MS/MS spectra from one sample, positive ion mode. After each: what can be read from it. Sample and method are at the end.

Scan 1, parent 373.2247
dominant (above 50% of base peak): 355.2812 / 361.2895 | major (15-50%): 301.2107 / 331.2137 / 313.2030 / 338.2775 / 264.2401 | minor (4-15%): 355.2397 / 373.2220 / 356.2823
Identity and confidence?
Neutral losses: C2H2O to 331.2137, C2H4O2 to 313.2030. Eluted at 2.2 min.

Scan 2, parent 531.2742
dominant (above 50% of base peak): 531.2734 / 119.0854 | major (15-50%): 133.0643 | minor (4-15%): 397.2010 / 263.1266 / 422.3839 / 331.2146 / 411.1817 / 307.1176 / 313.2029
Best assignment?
Tentative composition C33H39O6+. Another ion of the same compound would help confirm this. Confidence 0.86. Eluted at 2.2 min.
Peak formulas, by exact mass: 119.0854 C9H11+ | 133.0643 C9H9O+ | 263.1266 C15H19O4+ | 307.1176 C16H19O6+ | 313.2029 C17H29O5+ | 397.2010 C24H29O5+ | 411.1817 C24H27O6+ | 531.2734 C33H39O6+ precursor

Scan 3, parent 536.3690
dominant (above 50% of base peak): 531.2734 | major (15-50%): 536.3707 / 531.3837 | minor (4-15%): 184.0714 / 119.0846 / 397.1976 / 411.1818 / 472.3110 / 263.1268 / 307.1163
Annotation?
Ion formula C27H55NO7P+; adduct and structure open. Much of the strong signal is not assigned to this ion. Eluted at 2.2 min.

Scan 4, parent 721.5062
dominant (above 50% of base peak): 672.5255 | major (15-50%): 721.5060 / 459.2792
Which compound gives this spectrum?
Tentative composition C36H74NaO12+. Another ion of the same compound would help confirm this. Much of the strong signal is not assigned to this ion. Eluted at 2.3 min.

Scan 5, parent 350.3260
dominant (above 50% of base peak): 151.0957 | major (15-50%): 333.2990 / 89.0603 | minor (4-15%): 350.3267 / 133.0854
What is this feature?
[M+NH4]+ of C19H40O4; a weak lead is 2-[2-(2-tridecoxyethoxy)ethoxy]ethanol, CCCCCCCCCCCCCOCCOCCOCCO or something close to it. Confidence 0.51. Eluted at 2.3 min.
Peak formulas, by exact mass: 151.0957 C6H15O4+ | 333.2990 C19H41O4+ (NH3 lost) | 350.3267 C19H44NO4+ precursor
Possible structures for C19H40O4 [M+NH4]+ (probability): 2-[2-(2-tridecoxyethoxy)ethoxy]ethanol, CCCCCCCCCCCCCOCCOCCOCCO, p=51% | none of these, p=49%

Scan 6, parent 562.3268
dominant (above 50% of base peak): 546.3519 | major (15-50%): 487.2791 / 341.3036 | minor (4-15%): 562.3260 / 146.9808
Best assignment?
Tentative composition C26H54KNO7P+. This scan alone may not settle the call. Much of the strong signal is not assigned to this ion. Eluted at 2.3 min.

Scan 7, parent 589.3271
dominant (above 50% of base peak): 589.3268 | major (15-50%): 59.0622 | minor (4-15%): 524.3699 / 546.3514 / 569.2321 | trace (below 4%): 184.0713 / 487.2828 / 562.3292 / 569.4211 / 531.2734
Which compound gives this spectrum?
Tentative composition C35H45N2O6+. Another ion of the same compound would help confirm this. Eluted at 2.3 min.

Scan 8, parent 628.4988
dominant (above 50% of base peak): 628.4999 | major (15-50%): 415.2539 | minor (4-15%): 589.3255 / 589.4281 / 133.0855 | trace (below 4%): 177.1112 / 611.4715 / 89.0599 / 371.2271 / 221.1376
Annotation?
[M+NH4]+ of C32H66O10; a weak lead is CCCCCCCCCCCCCCOCCOCCOCCOCCOCCOCCOCCOCCOCCO or something close to it. Likely class: Organooxygen compounds. Confidence 0.51. Eluted at 2.3 min.
Peak formulas, by exact mass: 89.0599 C4H9O2+ | 133.0855 C6H13O3+ | 177.1112 C8H17O4+ | 221.1376 C10H21O5+ | 371.2271 C16H35O9+ | 415.2539 C18H39O10+ | 611.4715 C32H67O10+ (NH3 lost)
Possible structures for C32H66O10 [M+NH4]+ (probability): CCCCCCCCCCCCCCOCCOCCOCCOCCOCCOCCOCCOCCOCCO, p=36% | CCCCCCCCCCCCC(C)OCCOCCOCCOCCOCCOCCOCCOCCOCCO (in silico), p=4% | none of these, p=60%

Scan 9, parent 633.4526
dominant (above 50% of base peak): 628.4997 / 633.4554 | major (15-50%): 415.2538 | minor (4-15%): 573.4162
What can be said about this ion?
Ion formula C32H66NaO10+; adduct and structure open. Another ion of the same compound would help confirm this. Much of the strong signal is not assigned to this ion. Eluted at 2.3 min.

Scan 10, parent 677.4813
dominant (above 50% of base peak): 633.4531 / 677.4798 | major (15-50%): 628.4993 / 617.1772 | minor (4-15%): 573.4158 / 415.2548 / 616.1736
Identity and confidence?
Tentative composition C34H70NaO11+. Another ion of the same compound would help confirm this. Confidence 0.65. Eluted at 2.3 min.
Peak formulas, by exact mass: 415.2548 C18H39O10+ | 677.4798 C34H70NaO11+ precursor

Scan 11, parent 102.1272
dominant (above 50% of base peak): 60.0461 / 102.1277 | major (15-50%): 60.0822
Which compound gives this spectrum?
Tentative composition C6H16N+. Eluted at 2.4 min.

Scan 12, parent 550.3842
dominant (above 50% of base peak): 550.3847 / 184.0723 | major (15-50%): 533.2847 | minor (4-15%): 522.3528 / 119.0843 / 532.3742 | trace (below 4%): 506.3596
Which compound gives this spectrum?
Likely the lipid LPC 20:1 (C28H56NO7P, [M+H]+). Confidence 0.76. Eluted at 2.4 min.
Peak formulas, by exact mass: 119.0843 C9H11+ | 184.0723 C5H15NO4P+ | 506.3596 C26H53NO6P+ (C2H4O lost) | 522.3528 C26H53NO7P+ (C2H4 lost) | 532.3742 C28H55NO6P+ (H2O lost) | 550.3847 C28H57NO7P+ precursor

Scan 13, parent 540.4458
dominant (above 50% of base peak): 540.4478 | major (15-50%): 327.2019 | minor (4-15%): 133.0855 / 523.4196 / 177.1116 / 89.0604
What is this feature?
C28H62NO8+; most likely C28H58O8 as [M+NH4]+. No structure assigned. Confidence 0.87. Eluted at 2.4 min.
Peak formulas, by exact mass: 327.2019 C14H31O8+ | 523.4196 C28H59O8+ (NH3 lost) | 540.4478 C28H62NO8+ precursor
Possible structures for C28H58O8 [M+NH4]+ (probability): CCCCCCCCCCCCCCOCCOCCOCCOCCOCCOCCOCCO, p=26% | CCCCCCCCCCCCC(C)OCCOCCOCCOCCOCCOCCOCCO (in silico), p=6% | none of these, p=68%

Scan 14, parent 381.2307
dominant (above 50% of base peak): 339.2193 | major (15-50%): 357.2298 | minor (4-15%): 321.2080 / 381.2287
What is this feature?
Tentative formulas, best first: C21H34ClN2O2+, score 0.10. Neutral losses: C2H2O to 339.2193, C2H4O2 to 321.2080. Eluted at 2.5 min.

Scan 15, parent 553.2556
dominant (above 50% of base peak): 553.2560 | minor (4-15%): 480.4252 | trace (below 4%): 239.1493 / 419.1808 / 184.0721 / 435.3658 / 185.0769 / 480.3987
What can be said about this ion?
Tentative composition C33H38NaO6+. Another ion of the same compound would help confirm this. Eluted at 2.6 min.

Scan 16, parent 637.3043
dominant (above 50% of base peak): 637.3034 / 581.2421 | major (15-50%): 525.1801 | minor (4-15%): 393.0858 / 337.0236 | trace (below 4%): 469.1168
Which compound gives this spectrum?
Tentative composition C33H51O8P2+. Another ion of the same compound would help confirm this. Confidence 0.76. Eluted at 2.6 min.
Peak formulas, by exact mass: 393.0858 C15H23O8P2+ | 469.1168 C21H27O8P2+ | 525.1801 C25H35O8P2+ | 581.2421 C29H43O8P2+ (C4H8 lost) | 637.3034 C33H51O8P2+ precursor

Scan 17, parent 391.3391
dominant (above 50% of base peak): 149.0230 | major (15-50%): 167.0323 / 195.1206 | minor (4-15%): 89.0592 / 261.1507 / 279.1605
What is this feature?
Tentative composition C22H47O5+. This scan alone may not settle the call. Eluted at 2.6 min.

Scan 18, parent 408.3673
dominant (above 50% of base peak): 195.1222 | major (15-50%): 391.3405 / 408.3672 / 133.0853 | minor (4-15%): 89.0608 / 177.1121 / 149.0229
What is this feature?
[M+NH4]+ of C22H46O5; a weak lead is 2-[2-[2-(2-tetradecoxyethoxy)ethoxy]ethoxy]ethanol, CCCCCCCCCCCCCCOCCOCCOCCOCCO or something close to it. Likely class: Organooxygen compounds. Confidence 0.51. Eluted at 2.7 min.
Peak formulas, by exact mass: 195.1222 C8H19O5+ | 391.3405 C22H47O5+ (NH3 lost) | 408.3672 C22H50NO5+ precursor
Possible structures for C22H46O5 [M+NH4]+ (probability): 2-[2-[2-(2-tetradecoxyethoxy)ethoxy]ethoxy]ethanol, CCCCCCCCCCCCCCOCCOCCOCCOCCO, p=51% | none of these, p=49%

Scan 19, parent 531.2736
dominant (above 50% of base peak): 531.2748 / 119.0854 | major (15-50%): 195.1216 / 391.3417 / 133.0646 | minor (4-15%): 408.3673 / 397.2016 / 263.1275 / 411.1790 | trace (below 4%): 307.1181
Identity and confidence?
Tentative composition C33H39O6+. Another ion of the same compound would help confirm this. Confidence 0.75. Eluted at 2.7 min.
Peak formulas, by exact mass: 119.0854 C9H11+ | 133.0646 C9H9O+ | 195.1216 C8H19O5+ | 263.1275 C15H19O4+ | 307.1181 C16H19O6+ | 397.2016 C24H29O5+ | 411.1790 C24H27O6+ | 531.2748 C33H39O6+ precursor

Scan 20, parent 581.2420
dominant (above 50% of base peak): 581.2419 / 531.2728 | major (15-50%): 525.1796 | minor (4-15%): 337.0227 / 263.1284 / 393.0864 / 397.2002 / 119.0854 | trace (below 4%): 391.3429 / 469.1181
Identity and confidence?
Neutral losses: C4H8 to 525.1796. Low-mass fragments fit 119.0854 C9H11+. Eluted at 2.7 min.

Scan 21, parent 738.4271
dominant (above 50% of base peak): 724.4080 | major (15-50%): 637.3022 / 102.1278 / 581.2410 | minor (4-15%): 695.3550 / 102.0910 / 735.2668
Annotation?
Tentative formulas, best first: C35H64NO15+, score 0.28. Low-mass fragments fit 102.1278 C6H16N+. Eluted at 2.7 min.

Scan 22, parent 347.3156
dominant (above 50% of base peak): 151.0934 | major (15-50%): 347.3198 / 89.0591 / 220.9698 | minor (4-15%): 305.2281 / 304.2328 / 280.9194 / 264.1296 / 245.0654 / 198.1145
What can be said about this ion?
Ion formula C20H43O4+; adduct and structure open. Another ion of the same compound would help confirm this. Eluted at 2.7 min.

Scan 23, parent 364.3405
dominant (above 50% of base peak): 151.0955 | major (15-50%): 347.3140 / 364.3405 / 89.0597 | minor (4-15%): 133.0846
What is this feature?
Likely 2-[2-(2-tetradecoxyethoxy)ethoxy]ethanol, CCCCCCCCCCCCCCOCCOCCOCCO or a close isomer (C20H42O4, [M+NH4]+). Likely class: Organooxygen compounds. Confidence 0.72. Eluted at 2.8 min.
Peak formulas, by exact mass: 151.0955 C6H15O4+ | 347.3140 C20H43O4+ (NH3 lost) | 364.3405 C20H46NO4+ precursor
Possible structures for C20H42O4 [M+NH4]+ (probability): 2-[2-(2-tetradecoxyethoxy)ethoxy]ethanol, CCCCCCCCCCCCCCOCCOCCOCCO, p=72% | none of these, p=28%

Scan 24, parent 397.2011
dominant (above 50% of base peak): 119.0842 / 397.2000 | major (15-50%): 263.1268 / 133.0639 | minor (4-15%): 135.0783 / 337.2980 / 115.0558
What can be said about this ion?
Ion formula C24H29O5+; adduct and structure open. Confidence 0.94. Eluted at 2.8 min.
Peak formulas, by exact mass: 119.0842 C9H11+ | 133.0639 C9H9O+ | 263.1268 C15H19O4+ | 397.2000 C24H29O5+ precursor
Possible structures for C24H30O6 [M+H-H2O]+ (probability): Dimethyldibenzylidene sorbitol, Cc1ccc(C2OC3COC(c4ccc(C)c(C)c4)OC3C(C(O)CO)O2)cc1C, p=21% | Cc1ccc(C)c(C2OC3COC(c4cc(C)ccc4C)OC3C(C(O)CO)O2)c1, p=4% | none of these, p=75%

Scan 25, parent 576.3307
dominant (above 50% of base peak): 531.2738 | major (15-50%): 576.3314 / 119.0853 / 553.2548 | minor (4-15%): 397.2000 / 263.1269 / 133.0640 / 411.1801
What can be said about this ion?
Tentative formulas, best first: C28H51NO9P+, score 0.32; C35H46NO6+, score 0.14. Neutral losses: C2H7N to 531.2738. Low-mass fragments fit 119.0853 C9H11+. Eluted at 2.8 min.

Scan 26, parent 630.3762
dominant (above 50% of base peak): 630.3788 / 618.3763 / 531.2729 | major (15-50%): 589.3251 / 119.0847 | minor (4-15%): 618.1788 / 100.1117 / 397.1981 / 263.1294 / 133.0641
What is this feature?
Tentative formulas, best first: C32H57NO9P+, score 0.18. Low-mass fragments fit 100.1117 C6H14N+. Eluted at 2.9 min.

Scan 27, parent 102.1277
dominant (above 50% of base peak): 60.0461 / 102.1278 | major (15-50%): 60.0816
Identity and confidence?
C6H16N+; most likely C6H15N as [M+H]+. No structure assigned. Eluted at 2.9 min.

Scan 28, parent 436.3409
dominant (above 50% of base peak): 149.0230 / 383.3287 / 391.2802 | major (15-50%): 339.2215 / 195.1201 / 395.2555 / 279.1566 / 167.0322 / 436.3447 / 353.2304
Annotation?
Ion formula C26H46NO4+; adduct and structure open. This scan alone may not settle the call. Much of the strong signal is not assigned to this ion. Eluted at 2.9 min.

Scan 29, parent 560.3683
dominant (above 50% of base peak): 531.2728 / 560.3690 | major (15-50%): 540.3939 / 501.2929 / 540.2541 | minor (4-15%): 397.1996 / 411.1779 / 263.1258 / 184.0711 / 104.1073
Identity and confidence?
Ion formula C27H56NNaO7P+; adduct and structure open. This scan alone may not settle the call. Much of the strong signal is not assigned to this ion. Eluted at 2.9 min.

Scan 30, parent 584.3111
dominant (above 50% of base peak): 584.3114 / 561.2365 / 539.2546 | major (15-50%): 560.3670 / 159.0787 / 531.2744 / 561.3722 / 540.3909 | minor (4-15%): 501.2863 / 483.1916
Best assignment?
Neutral losses: C2H7N to 539.2546. Eluted at 2.9 min.

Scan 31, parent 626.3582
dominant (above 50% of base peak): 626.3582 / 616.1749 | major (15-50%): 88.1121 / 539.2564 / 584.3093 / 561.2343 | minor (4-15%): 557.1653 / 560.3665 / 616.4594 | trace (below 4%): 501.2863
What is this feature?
Neutral losses: C3H6 to 584.3093. Low-mass fragments fit 88.1121 C5H14N+. Eluted at 2.9 min.

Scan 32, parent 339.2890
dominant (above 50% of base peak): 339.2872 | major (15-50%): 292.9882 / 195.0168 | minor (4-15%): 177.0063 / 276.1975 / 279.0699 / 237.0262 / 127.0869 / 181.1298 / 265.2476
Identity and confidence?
Tentative composition C21H39O3+. This scan alone may not settle the call. Eluted at 3.0 min.

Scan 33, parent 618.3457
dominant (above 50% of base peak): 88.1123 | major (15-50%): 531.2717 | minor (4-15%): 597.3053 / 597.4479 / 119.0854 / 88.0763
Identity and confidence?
Low-mass fragments fit 119.0854 C9H11+, 88.1123 C5H14N+, 88.0763 C4H10NO+. Eluted at 3.0 min.

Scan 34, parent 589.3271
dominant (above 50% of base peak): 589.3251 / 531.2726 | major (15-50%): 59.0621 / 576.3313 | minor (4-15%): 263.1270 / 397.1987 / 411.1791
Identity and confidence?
Tentative composition C35H45N2O6+. Another ion of the same compound would help confirm this. Confidence 0.68. Eluted at 3.1 min.
Peak formulas, by exact mass: 263.1270 C15H19O4+ | 397.1987 C24H29O5+ | 411.1791 C24H27O6+ | 531.2726 C33H39O6+ (C2H6N2 lost) | 589.3251 C35H45N2O6+ precursor

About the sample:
Species: Mus musculus
Study design: Mouse dams were fed control, Mediterranean or Western high-fat diets, with or without bisphenol A, before and during pregnancy and lactation. Offspring were weaned onto control diet and their plasma was profiled by untargeted LC-MS at 10 months. The study asks whether prenatal diet affects metabolic programming.
Preparation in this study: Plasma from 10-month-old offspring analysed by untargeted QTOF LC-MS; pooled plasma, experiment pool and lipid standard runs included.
Treatment: maternal control diet, no BPA
Material: plasma
Time: 10 months
Study: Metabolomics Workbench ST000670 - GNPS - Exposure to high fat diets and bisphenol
